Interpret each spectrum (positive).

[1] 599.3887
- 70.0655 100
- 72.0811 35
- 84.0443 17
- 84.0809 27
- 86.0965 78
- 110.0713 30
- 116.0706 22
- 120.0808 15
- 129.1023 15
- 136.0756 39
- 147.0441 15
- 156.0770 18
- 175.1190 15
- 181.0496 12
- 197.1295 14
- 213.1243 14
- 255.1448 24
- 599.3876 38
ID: By mass alone: 120.0808 C8H10N+, 116.0706 C5H10NO2+, 86.0965 C5H12N+, 84.0809 C5H10N+, 84.0443 C4H6NO+, 72.0811 C4H10N+, 70.0655 C4H8N+. Possible markers: 86.0965 (leucine or isoleucine immonium), 84.0809 (lysine or pipecolate immonium), 84.0443 (glutamate or glutamine fragment). It comes off at 125 s.

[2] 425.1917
- 70.0654 14 "C4H8N+"
- 72.0811 9 "C4H10N+"
- 84.0809 4 "C5H10N+"
- 86.0965 9 "C5H12N+"
- 99.0440 4 "C5H7O2+"
- 116.0705 6 "C5H10NO2+"
- 120.0807 5 "C8H10N+"
- 127.0389 3 "C6H7O3+"
- 136.0757 4 "C8H10NO+"
- 147.0916 28 "C9H11N2+"
- 213.1233 12 "C10H17N2O3+"
- 217.1369 3
- 281.1488 6 "C14H21N2O4+ (loss of C6H8O4)"
- 323.1596 6 "C16H23N2O5+ (loss of C4H6O3)"
- 363.1913 10 "C19H27N2O5+ (loss of CH2O3)"
- 365.1708 14 "C18H25N2O6+ (loss of C2H4O2)"
- 366.1733 3
- 425.1916 100 "C20H29N2O8+ precursor"
ID: Ion formula probably C20H29N2O8+. It comes off at 125 s.

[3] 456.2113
- 70.0655 53 "C4H8N+"
- 72.0811 40 "C4H10N+"
- 84.0809 24 "C5H10N+"
- 86.0965 74 "C5H12N+"
- 89.0599 12
- 110.0712 19 "C5H8N3+"
- 116.0706 21 "C5H10NO2+"
- 119.0730 26 "C8H9N+•"
- 120.0808 50 "C8H10N+"
- 129.1022 13 "C6H13N2O+"
- 136.0756 15 "C8H10NO+"
- 254.1176 17 "C16H16NO2+"
- 269.1280 36 "C16H17N2O2+ (loss of C8H13NO4)"
- 298.1071 15 "C17H16NO4+ (loss of C7H14N2O2)"
- 315.1330 100 "C17H19N2O4+ (loss of C7H11NO2)"
- 316.1375 20
- 428.2165 18 "C23H30N3O5+ (loss of CO)"
- 439.1868 15 "C24H27N2O6+ (loss of NH3)"
ID: Tentatively Renieramide, CC(C)CC1NC(=O)C(N)Cc2ccc(O)c(c2)Oc2ccc(cc2)CC(C(=O)O)NC1=O or a related isomer (C24H29N3O6, [M+H]+). Likely class: Carboxylic acids and derivatives. It comes off at 126 s.
Possible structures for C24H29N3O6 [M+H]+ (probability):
- Renieramide, CC(C)CC1NC(=O)C(N)Cc2ccc(O)c(c2)Oc2ccc(cc2)CC(C(=O)O)NC1=O (41%)
- CCC(C)C1NC(=O)C(N)Cc2ccc(O)c(c2)Oc2ccc(cc2)CC(C(=O)O)NC1=O (in silico) (3%)
- none of these (56%)

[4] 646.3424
- 70.0654 31 "C4H8N+"
- 72.0811 16 "C4H10N+"
- 84.0444 9 "C4H6NO+"
- 84.0810 14 "C5H10N+"
- 86.0965 100 "C5H12N+"
- 102.0551 10 "C4H8NO2+"
- 110.0712 12 "C5H8N3+"
- 116.0703 10 "C5H10NO2+"
- 155.1182 12 "C8H15N2O+"
- 181.0495 7 "C9H9O4+"
- 183.1120 10 "C9H15N2O2+"
- 200.1392 70 "C9H18N3O2+"
- 207.0655 13
- 215.1394 15 "C10H19N2O3+"
- 228.1341 45 "C10H18N3O3+"
- 243.1339 20
- 299.0909 14
- 341.2186 17
ID: C27H48N7O11+; most likely C27H47N7O11 as [M+H]+. No structure assigned. It comes off at 126 s.

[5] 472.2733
- 69.0338 14 "C4H5O+"
- 70.0655 45
- 72.0810 47
- 84.0445 15
- 84.0809 25
- 86.0965 100
- 87.0441 27 "C4H7O2+"
- 89.0598 64 "C4H9O2+"
- 99.0441 26 "C5H7O2+"
- 110.0714 15
- 111.0441 23 "C6H7O2+"
- 116.0707 20
- 129.1023 12
- 130.0864 11
- 133.0858 34 "C6H13O3+"
- 155.0703 16 "C8H11O3+"
- 259.0961 24 "C15H15O4+"
- 455.2484 24 "C20H39O11+ (loss of NH3)"
ID: Ion formula C20H42NO11+; adduct and structure open. This scan alone may not settle the call. It comes off at 127 s.

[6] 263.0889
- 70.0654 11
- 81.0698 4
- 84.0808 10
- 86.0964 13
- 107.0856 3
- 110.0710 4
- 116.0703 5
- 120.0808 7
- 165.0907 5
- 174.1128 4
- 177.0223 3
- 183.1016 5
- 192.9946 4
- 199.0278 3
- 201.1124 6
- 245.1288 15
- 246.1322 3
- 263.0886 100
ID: By mass alone: 120.0808 C8H10N+, 116.0703 C5H10NO2+, 107.0856 C8H11+, 86.0964 C5H12N+, 84.0808 C5H10N+, 81.0698 C6H9+, 70.0654 C4H8N+. Possible markers: 120.0808 (phenylalanine immonium), 86.0964 (leucine or isoleucine immonium), 84.0808 (lysine or pipecolate immonium). It comes off at 127 s.

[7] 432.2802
- 70.0654 6
- 72.0811 7
- 84.0809 5
- 86.0965 16
- 87.0441 5 "C4H7O2+"
- 89.0597 100 "C4H9O2+ from *CCOCCO"
- 90.0631 4
- 110.0713 5
- 133.0859 61 "C6H13O3+ from *CCOCCOCCO"
- 134.0891 4
- 177.1121 17 "C8H17O4+ from *CCOCCOCCOCCO"
- 415.2540 11 "C18H39O10+ (loss of NH3)"
ID: [M+NH4]+ of C18H38O10, probably Nonaethylene glycol, OCCOCCOCCOCCOCCOCCOCCOCCOCCO. Likely class: Organooxygen compounds. It comes off at 128 s.
Possible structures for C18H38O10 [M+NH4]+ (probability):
- Nonaethylene glycol, OCCOCCOCCOCCOCCOCCOCCOCCOCCO (83%)
- none of these (17%)

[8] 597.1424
- 91.0542 4
- 119.0491 16 "C8H7O+"
- 147.0440 19 "C9H7O2+"
- 175.0390 63 "C10H7O3+"
- 176.0423 7
- 181.0494 7 "C9H9O4+"
- 207.0652 100 "C11H11O4+"
- 208.0685 12
ID: Ion formula probably C26H29O16+. This scan alone may not settle the call. It comes off at 129 s.

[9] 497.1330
- 76.0217 98 "C2H6NS+"
- 84.0444 7 "C4H6NO+"
- 130.0498 100 "C5H8NO3+"
- 131.0533 5
- 142.0320 8 "C6H8NOS+"
- 143.0272 5 "C5H7N2OS+"
- 148.0392 55 "C8H6NO2+"
- 162.0220 16 "C5H8NO3S+"
- 170.0270 8 "C7H8NO2S+"
- 172.0603 43 "C7H10NO4+"
- 179.0484 29
- 189.0327 43
- 229.0639 16
- 247.0744 36
- 257.0587 6
- 275.0691 87
- 276.0721 11
- 350.1015 10 "C12H20N3O7S+ (loss of C8H5NO2)"
ID: C20H25N4O9S+; most likely C20H24N4O9S as [M+H]+. No structure assigned. Likely class: Carboxylic acids and derivatives. It comes off at 129 s.

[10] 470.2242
- 70.0654 22 "C4H8N+"
- 72.0810 39 "C4H10N+"
- 84.0444 10 "C4H6NO+"
- 84.0808 17 "C5H10N+"
- 86.0965 33 "C5H12N+"
- 101.0708 10 "C4H9N2O+"
- 120.0807 12 "C8H10N+"
- 129.1022 17 "C6H13N2O+"
- 163.0389 63 "C9H7O3+"
- 187.1440 40 "C9H19N2O2+"
- 213.1231 10 "C10H17N2O3+"
- 220.0969 100 "C12H14NO3+"
- 221.1005 13
- 237.1232 12 "C12H17N2O3+"
- 291.1694 27 "C16H23N2O3+ (loss of C9H9NO3)"
- 308.1961 77 "C16H26N3O3+ (loss of C9H6O3)"
- 309.1990 16
- 470.2283 32 "C25H32N3O6+ precursor"
ID: Tentatively NCCCCN(CCCNC(=O)C=Cc1ccc(O)c(O)c1)C(=O)C=Cc1ccc(O)c(O)c1 or a related isomer (C25H31N3O6, [M+H]+). It comes off at 130 s.
Possible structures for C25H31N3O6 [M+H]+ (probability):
- NCCCCN(CCCNC(=O)C=Cc1ccc(O)c(O)c1)C(=O)C=Cc1ccc(O)c(O)c1 (11%)
- NCCCCNCCCN(C(=O)C=Cc1ccc(O)c(O)c1)C(=O)C=Cc1ccc(O)c(O)c1 (4%)
- NCCCN(CCCCNC(=O)C=Cc1ccc(O)c(O)c1)C(=O)C=Cc1ccc(O)c(O)c1 (3%)
- none of these (82%)

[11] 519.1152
- 70.0654 5 "C4H8N+"
- 86.0965 5 "C5H12N+"
- 152.0318 4
- 184.0038 10
- 194.0421 18 "C7H9NNaO4+"
- 201.0632 16 "C9H10N2NaO2+"
- 212.0528 7
- 237.0837 4
- 263.0631 4
- 270.0845 4
- 281.0740 4
- 297.0509 9
- 304.0717 64
- 305.0746 9
- 315.0613 12
- 338.0954 8
- 475.1255 100 "C19H24N4NaO7S+ (loss of CO2)"
- 476.1282 25
ID: C20H24N4NaO9S+; most likely C20H24N4O9S as [M+Na]+. No structure assigned. Likely class: Carboxylic acids and derivatives. This ion alone may not settle the call. It comes off at 130 s.

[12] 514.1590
- 70.0654 7 "C4H8N+"
- 76.0218 75 "C2H6NS+"
- 84.0445 5 "C4H6NO+"
- 86.0965 7 "C5H12N+"
- 130.0498 66 "C5H8NO3+"
- 148.0392 43 "C8H6NO2+"
- 162.0221 13 "C5H8NO3S+"
- 170.0269 6 "C7H8NO2S+"
- 172.0603 36 "C7H10NO4+"
- 179.0484 28
- 189.0327 45
- 229.0641 13
- 247.0744 33
- 257.0587 6
- 275.0691 100
- 276.0720 12
- 350.1016 30 "C12H20N3O7S+ (loss of C8H8N2O2)"
- 422.1012 7 "C18H20N3O7S+ (loss of C2H8N2O2)"
ID: Ion formula probably C20H28N5O9S+. This ion alone may not settle the call. It comes off at 130 s.

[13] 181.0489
- 65.0389 7 "C5H5+ (loss of C4H4O4)"
- 67.0546 3 "C5H7+ (loss of C4H2O4)"
- 69.0338 2 "C4H5O+ (loss of C5H4O3)"
- 82.0414 2
- 85.0285 7 "C4H5O2+ (loss of C5H4O2)"
- 93.0335 2 "C6H5O+ (loss of C3H4O3)"
- 93.0699 2 "C7H9+ (loss of C2O4)"
- 95.0492 2 "C6H7O+ (loss of C3H2O3)"
- 97.0648 4 "C6H9O+ (loss of C3O3)"
- 110.0362 4 "C6H6O2+•"
- 111.0443 3 "C6H7O2+ (loss of C3H2O2)"
- 121.1012 5
- 125.0597 4 "C7H9O2+ (loss of C2O2)"
- 138.0311 3 "C7H6O3+•"
- 142.0261 4 "C6H6O4+•"
- 153.0547 3 "C8H9O3+ (loss of CO)"
- 171.0651 17
- 181.0494 100 "C9H9O4+ precursor"
ID: [M+H-H2O]+ of C9H10O5; best candidate, uncertain: Syringic acid, COc1cc(C(=O)O)cc(OC)c1O. It comes off at 134 s.
Possible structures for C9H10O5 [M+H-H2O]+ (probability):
- Syringic acid, COc1cc(C(=O)O)cc(OC)c1O (56%)
- 3-Hydroxy-4,5-dimethoxybenzoic acid, COc1cc(C(=O)O)cc(O)c1OC (5%)
- none of these (39%)

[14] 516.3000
- 69.0338 12 "C4H5O+"
- 70.0654 34
- 72.0811 74
- 84.0808 9
- 86.0965 100
- 87.0441 27 "C4H7O2+"
- 89.0597 64 "C4H9O2+"
- 99.0440 26 "C5H7O2+"
- 110.0714 12
- 111.0441 16 "C6H7O2+"
- 116.0707 8
- 133.0858 36 "C6H13O3+"
- 143.1179 18
- 155.0701 15 "C8H11O3+"
- 169.1335 12
- 171.1129 21
- 201.1235 9
- 499.2752 14 "C22H43O12+ (loss of NH3)"
ID: Ion formula probably C22H46NO12+. It comes off at 134 s.

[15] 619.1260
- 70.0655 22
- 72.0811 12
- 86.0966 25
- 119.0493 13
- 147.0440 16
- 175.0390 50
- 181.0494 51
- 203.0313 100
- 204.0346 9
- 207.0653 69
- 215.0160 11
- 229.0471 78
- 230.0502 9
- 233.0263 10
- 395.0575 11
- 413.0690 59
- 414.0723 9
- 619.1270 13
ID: By mass alone: 86.0966 C5H12N+, 72.0811 C4H10N+, 70.0655 C4H8N+. Possible markers: 86.0966 (leucine or isoleucine immonium), 70.0655 (proline immonium). It comes off at 135 s.

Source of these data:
Sample origin: Mus musculus
Acquired on: Q Exactive
Study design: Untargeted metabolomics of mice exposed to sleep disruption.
Preparation in this study: C18 reversed-phase UHPLC with Thermo Q Exactive, positive polarity LC-MS/MS.
Sample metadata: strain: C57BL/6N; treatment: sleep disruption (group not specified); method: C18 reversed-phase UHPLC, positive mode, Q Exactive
Dataset: ONR MouseStudy
